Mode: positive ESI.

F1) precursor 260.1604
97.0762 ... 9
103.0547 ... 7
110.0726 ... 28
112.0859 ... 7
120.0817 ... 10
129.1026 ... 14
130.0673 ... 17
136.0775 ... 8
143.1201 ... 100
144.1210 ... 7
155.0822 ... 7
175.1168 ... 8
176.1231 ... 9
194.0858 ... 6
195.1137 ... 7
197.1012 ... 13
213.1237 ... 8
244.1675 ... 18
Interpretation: Small ions: 97.0762 C5H9N2+. It comes off at 2.2 min.

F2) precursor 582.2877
127.0887 ... 12
155.0823 ... 17 C7H11N2O2+
171.0789 ... 9
187.1071 ... 56
211.1117 ... 12
226.1173 ... 18
244.1280 ... 22 C8H16N6O3+•
244.1660 ... 9 C11H22N3O3+
268.1279 ... 28
339.1644 ... 8
357.1762 ... 58
358.1818 ... 13
396.1859 ... 18 C12H26N7O8+
414.2339 ... 18 C13H32N7O8+
454.2300 ... 100
455.2317 ... 35
456.2282 ... 8 C23H30N5O5+
582.2798 ... 13
Interpretation: C25H40N7O9+; most likely C25H39N7O9 as [M+H]+. No structure assigned. Confidence 0.75. It comes off at 2.5 min.
Candidates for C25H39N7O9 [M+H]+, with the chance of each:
- CC(N)C(=O)NCC(=O)N1CCCC1C(=O)N1CC(O)CC1C(=O)NCC(=O)N1CCCC1C(=O)NC(C)C(=O)O (in silico) 16%
- other 84%

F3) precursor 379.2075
110.0719 ... 6 C5H8N3+
112.0896 ... 9
140.0819 ... 4 C6H10N3O+
154.0995 ... 6
155.0821 ... 6 C7H11N2O2+
157.1098 ... 9 C6H13N4O+
166.0552 ... 9
166.0862 ... 6 C9H12NO2+
169.1089 ... 12 C7H13N4O+
197.1016 ... 16
201.1219 ... 5
214.1294 ... 4
215.1127 ... 22
223.1089 ... 5 C11H15N2O3+
232.1412 ... 34 C8H18N5O3+
320.1586 ... 5 C14H20N6O3+•
362.1810 ... 35
379.2079 ... 100 precursor
Interpretation: The ion is C17H27N6O4+. Likely class: Polypeptides. Confidence 1.00. It comes off at 2.3 min.

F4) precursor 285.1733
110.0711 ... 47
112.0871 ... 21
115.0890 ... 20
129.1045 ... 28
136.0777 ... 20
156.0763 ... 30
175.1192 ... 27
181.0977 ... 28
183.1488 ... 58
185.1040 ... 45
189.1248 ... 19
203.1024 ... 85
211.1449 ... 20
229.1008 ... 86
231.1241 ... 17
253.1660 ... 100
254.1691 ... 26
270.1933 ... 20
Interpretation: Small ions: 112.0871 C5H10N3+, 110.0711 C5H8N3+. Commonly read as 110.0711 (histidine immonium), though other structures fit. It comes off at 2.1 min.

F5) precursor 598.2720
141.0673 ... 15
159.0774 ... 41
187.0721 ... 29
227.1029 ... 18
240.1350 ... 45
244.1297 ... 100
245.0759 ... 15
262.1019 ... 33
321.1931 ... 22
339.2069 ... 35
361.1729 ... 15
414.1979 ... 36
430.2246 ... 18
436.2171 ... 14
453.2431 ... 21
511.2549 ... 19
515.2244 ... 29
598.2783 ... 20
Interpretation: Not annotated. It comes off at 2.4 min.

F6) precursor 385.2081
110.0730 ... 16
127.0891 ... 16
129.1035 ... 8 C6H13N2O+
143.0829 ... 24 C6H11N2O2+
155.0820 ... 26 C7H11N2O2+
169.0976 ... 4 C8H13N2O2+
171.0750 ... 18
175.1209 ... 4
183.1495 ... 7 C10H19N2O+
187.1445 ... 5 C9H19N2O2+
215.1396 ... 100 C10H19N2O3+
216.1437 ... 10
226.1617 ... 5
231.1265 ... 8
272.1649 ... 24
274.1928 ... 6 C16H24N3O+
355.2816 ... 4
385.2061 ... 5 precursor
Interpretation: Best ion formula, uncertain: C17H29N4O6+. Confidence 0.56. It comes off at 2.8 min.

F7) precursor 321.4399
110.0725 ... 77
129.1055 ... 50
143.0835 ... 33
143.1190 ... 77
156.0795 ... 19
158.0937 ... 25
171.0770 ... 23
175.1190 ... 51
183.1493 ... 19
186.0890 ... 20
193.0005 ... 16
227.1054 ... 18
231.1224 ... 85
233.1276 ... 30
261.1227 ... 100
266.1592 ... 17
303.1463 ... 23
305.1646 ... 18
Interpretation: No annotation. It comes off at 2.1 min.

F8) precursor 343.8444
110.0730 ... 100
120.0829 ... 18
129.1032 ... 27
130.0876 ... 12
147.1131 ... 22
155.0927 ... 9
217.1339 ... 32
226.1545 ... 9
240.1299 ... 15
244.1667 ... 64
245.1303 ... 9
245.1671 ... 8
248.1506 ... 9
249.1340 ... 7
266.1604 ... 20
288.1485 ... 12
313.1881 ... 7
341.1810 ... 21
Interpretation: Small ions: 130.0876 C6H12NO2+, 129.1032 C6H13N2O+. It comes off at 2.7 min.

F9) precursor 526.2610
110.0734 ... 65
111.0748 ... 6
156.0816 ... 5 C11H10N+
169.0624 ... 5 C7H9N2O3+
187.0713 ... 15 C7H11N2O4+
209.1033 ... 18
227.1140 ... 100
228.1149 ... 16
234.1220 ... 6
237.1094 ... 6
244.1653 ... 9
341.2204 ... 8
391.2089 ... 6
409.2173 ... 9
419.1988 ... 5
437.2121 ... 12
508.2531 ... 10 C22H34N7O7+ loss of H2O
526.2610 ... 18 precursor
Interpretation: Tentatively CC(C)CC(NC(=O)CNC(=O)C(N)CCC(=O)O)C(=O)NC(Cc1cnc[nH]1)C(=O)NC(C)C(=O)O or a related isomer (C22H35N7O8, [M+H]+). Likely class: Polypeptides. Confidence 0.52. It comes off at 2.7 min.
Candidates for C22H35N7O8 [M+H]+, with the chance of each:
- CC(C)CC(NC(=O)CNC(=O)C(N)CCC(=O)O)C(=O)NC(Cc1cnc[nH]1)C(=O)NC(C)C(=O)O 24%
- CCC(C)C(NC(=O)CNC(=O)C(N)CCC(=O)O)C(=O)NC(Cc1cnc[nH]1)C(=O)NC(C)C(=O)O (in silico) 3%
- other 73%

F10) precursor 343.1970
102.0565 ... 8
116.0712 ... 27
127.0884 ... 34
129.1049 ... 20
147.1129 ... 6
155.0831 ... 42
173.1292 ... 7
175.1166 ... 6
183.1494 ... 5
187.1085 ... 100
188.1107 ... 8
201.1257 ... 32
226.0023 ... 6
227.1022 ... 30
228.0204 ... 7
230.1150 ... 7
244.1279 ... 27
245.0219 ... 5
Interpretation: Small ions: 147.1129 C6H15N2O2+, 116.0712 C5H10NO2+. It comes off at 2.1 min.

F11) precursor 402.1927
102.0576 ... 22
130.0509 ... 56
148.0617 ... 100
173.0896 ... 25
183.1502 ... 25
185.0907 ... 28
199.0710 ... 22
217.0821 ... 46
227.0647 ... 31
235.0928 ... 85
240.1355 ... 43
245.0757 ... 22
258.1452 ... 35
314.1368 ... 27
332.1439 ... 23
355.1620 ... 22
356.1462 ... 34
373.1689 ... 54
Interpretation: Small ions: 130.0509 C5H8NO3+. It comes off at 2.7 min.

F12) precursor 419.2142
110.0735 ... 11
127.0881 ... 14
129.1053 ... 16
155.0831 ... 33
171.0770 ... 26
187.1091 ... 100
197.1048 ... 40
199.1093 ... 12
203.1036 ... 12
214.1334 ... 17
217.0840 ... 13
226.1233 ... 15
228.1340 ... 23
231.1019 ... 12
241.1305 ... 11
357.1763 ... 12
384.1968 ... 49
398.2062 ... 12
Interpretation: Small ions: 171.0770 C7H11N2O3+, 127.0881 C6H11N2O+. It comes off at 2.1 min.

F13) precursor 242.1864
96.0824 ... 4
112.0774 ... 27
113.0354 ... 17 C4H5N2O2+
113.1092 ... 27
125.0733 ... 7
129.1035 ... 4 C6H13N2O+
141.1028 ... 61 C7H13N2O+
142.1072 ... 4
152.1439 ... 48 C10H18N+ loss of C2H6N2O2
153.1478 ... 5
170.1037 ... 14
180.1385 ... 10 C11H18NO+ loss of CH6N2O
181.0981 ... 9
197.1650 ... 66 C11H21N2O+ loss of CH3NO
198.1696 ... 10
225.1602 ... 100 C12H21N2O2+ loss of NH3
226.1631 ... 20
242.1848 ... 11 precursor
Interpretation: C12H24N3O2+; most likely C12H23N3O2 as [M+H]+. No structure assigned. Confidence 0.85. It comes off at 2.4 min.
Candidates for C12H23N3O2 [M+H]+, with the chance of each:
- 3-(4-aminobutyl)-6-(2-methylpropyl)piperazine-2,5-dione, CC(C)CC1NC(=O)C(CCCCN)NC1=O 25%
- 3-(4-aminobutyl)-6-[(2S)-butan-2-yl]piperazine-2,5-dione, CCC(C)C1NC(=O)C(CCCCN)NC1=O (in silico) 6%
- other 69%

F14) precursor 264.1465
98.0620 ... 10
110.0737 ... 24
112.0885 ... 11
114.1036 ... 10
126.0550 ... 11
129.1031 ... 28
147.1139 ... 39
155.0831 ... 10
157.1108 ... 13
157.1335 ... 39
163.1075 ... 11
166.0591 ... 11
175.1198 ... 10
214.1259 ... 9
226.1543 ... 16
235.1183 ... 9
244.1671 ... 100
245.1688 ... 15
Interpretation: Small ions: 129.1031 C6H13N2O+. It comes off at 2.0 min.

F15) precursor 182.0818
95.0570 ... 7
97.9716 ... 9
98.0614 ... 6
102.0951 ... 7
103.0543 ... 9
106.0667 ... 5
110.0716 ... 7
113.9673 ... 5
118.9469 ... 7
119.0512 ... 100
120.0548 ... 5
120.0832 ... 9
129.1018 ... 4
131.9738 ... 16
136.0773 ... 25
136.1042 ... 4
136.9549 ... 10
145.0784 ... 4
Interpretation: Mass differences fit CH2O2 to 136.0773. Small ions: 136.0773 C8H10NO+, 103.0543 C8H7+, 98.0614 C5H8NO+. Commonly read as 136.0773 (tyrosine immonium), though other structures fit. It comes off at 2.3 min.

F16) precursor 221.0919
110.0734 ... 9
115.0553 ... 5 C9H7+
120.0835 ... 9
129.1047 ... 8
130.0661 ... 100 C9H8N+ loss of C2H5NO3
131.0683 ... 8
132.0463 ... 35
133.0526 ... 6
137.0797 ... 5
147.1110 ... 8
157.0763 ... 39 C10H9N2+ loss of CH2O2 + H2O
157.1119 ... 6
158.0601 ... 22 C10H8NO+ loss of CH5NO2
158.0832 ... 7
159.0637 ... 8
175.1163 ... 7
Interpretation: C11H13N2O3+; most likely C11H12N2O3 as [M+H]+. No structure assigned. Likely class: Indoles and derivatives. A better scan would help confirm this. Confidence 0.93. It comes off at 2.0 min.
Candidates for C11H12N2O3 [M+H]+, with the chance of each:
- Oxindolylalanine, NC(CC1C(=O)Nc2ccccc21)C(=O)O 35%
- 2-amino-3-(3-hydroxyindol-3-yl)propanoic acid, NC(CC1(O)C=Nc2ccccc21)C(=O)O 5%
- 2-(3-amino-2-oxo-3,4-dihydro-1H-quinolin-4-yl)acetic acid, NC1C(=O)Nc2ccccc2C1CC(=O)O 4%
- other 56%

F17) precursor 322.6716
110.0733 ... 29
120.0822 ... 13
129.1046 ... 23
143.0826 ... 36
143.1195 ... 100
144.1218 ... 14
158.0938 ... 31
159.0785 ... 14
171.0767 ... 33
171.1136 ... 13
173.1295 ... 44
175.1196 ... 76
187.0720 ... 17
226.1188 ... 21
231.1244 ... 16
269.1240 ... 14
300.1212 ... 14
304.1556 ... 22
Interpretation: Small ions: 120.0822 C8H10N+. It comes off at 2.3 min.

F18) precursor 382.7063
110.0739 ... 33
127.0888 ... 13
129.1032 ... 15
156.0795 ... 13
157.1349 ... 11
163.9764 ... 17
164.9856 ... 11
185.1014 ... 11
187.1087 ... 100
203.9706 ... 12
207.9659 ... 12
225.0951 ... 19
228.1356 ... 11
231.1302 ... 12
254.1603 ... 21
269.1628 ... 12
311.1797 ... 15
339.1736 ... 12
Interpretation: Small ions: 157.1349 C8H17N2O+, 129.1032 C6H13N2O+. It comes off at 2.1 min.

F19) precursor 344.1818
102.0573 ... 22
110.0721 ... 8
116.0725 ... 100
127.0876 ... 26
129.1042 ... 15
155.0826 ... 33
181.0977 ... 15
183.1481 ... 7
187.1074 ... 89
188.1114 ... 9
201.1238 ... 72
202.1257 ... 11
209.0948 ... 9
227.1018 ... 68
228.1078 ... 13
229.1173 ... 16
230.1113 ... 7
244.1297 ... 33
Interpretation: Best ion formula, uncertain: C15H26N3O6+. It comes off at 2.2 min.

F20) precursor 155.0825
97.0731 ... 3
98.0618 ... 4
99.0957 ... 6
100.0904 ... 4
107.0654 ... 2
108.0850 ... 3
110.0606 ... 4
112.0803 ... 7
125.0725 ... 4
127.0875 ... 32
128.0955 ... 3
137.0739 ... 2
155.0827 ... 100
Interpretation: Mass differences fit CO to 127.0875, CH2O to 125.0725. Small ions: 127.0875 C6H11N2O+, 125.0725 C6H9N2O+. It comes off at 2.1 min.

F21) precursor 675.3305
157.1093 ... 2 C6H13N4O+
227.1042 ... 5
241.1308 ... 16
242.1332 ... 2
243.1357 ... 4
259.0930 ... 4 C10H15N2O6+
269.1226 ... 8 C6H17N6O6+
286.1468 ... 3
483.2551 ... 3
500.2842 ... 3
511.2511 ... 4
528.2772 ... 4
529.2690 ... 3
546.2913 ... 9 C22H40N7O9+
547.2941 ... 2
658.3027 ... 11
659.3083 ... 4
675.3315 ... 100 precursor
Interpretation: C27H47N8O12+; most likely C27H46N8O12 as [M+H]+. No structure assigned. Confidence 0.87. It comes off at 2.2 min.
Candidates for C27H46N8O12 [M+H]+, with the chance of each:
- CC(C)CC(NC(=O)C(CCC(=O)O)NC(=O)C(N)CCCN=C(N)N)C(=O)NC(CCC(=O)O)C(=O)NC(CCC(=O)O)C(=O)O 16%
- CCC(C)C(NC(=O)C(CCC(=O)O)NC(=O)C(N)CCCNC(=N)N)C(=O)NC(CCC(=O)O)C(=O)NC(CCC(=O)O)C(=O)O (in silico) 5%
- other 79%

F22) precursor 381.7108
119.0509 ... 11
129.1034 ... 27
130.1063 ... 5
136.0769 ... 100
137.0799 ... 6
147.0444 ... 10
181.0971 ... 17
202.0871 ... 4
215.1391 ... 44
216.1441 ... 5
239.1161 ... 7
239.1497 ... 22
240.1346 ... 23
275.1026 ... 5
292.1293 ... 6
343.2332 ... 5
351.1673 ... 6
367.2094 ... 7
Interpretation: Small ions: 136.0769 C8H10NO+, 129.1034 C6H13N2O+. Commonly read as 136.0769 (tyrosine immonium), though other structures fit. It comes off at 2.5 min.

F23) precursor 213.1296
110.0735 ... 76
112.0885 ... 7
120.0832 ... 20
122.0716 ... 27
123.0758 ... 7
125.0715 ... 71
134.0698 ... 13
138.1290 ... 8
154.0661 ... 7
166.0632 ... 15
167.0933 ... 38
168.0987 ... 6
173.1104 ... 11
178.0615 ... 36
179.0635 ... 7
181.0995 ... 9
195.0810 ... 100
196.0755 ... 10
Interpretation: Small ions: 138.1290 C9H16N+. It comes off at 2.8 min.

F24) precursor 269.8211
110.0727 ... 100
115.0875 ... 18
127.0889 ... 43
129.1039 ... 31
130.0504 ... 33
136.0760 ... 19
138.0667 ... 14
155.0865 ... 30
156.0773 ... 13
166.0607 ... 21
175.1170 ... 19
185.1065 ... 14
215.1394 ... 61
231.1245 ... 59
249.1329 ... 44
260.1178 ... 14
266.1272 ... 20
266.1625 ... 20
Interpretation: No confident match or formula. It comes off at 2.1 min.

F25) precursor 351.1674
101.0727 ... 8
102.0587 ... 4
110.0725 ... 8 C5H8N3+
120.0819 ... 100 C8H10N+
121.0870 ... 10
129.1036 ... 5 C6H13N2O+
130.0519 ... 60
143.0827 ... 5 C6H11N2O2+
147.0775 ... 30 C5H11N2O3+
171.0756 ... 6
175.1207 ... 9 C6H15N4O2+
177.1029 ... 42 C10H13N2O+
183.1483 ... 6
187.0767 ... 5 C12H11O2+
221.1310 ... 6
231.1190 ... 5
267.1361 ... 10 C13H19N2O4+ loss of C3H4N2O
272.1373 ... 8
Interpretation: Tentatively Gly-Phe-Gln, NCC(=O)NC(Cc1ccccc1)C(=O)NC(CCC(N)=O)C(=O)O or a related isomer (C16H22N4O5, [M+H]+). Confidence 0.67. It comes off at 2.8 min.
Candidates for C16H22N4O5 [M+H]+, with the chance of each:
- Gly-Phe-Gln, NCC(=O)NC(Cc1ccccc1)C(=O)NC(CCC(N)=O)C(=O)O 67%
- other 33%

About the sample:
Sample origin: Cutibacterium acnes
Mass spectrometer: maXis
Method: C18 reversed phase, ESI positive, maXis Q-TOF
Medium: BHI liquid medium
Strain: KPA171202
Treatment: monoculture
Material: culture supernatant XAD16 extract
Setting: anaerobic culture
Dataset: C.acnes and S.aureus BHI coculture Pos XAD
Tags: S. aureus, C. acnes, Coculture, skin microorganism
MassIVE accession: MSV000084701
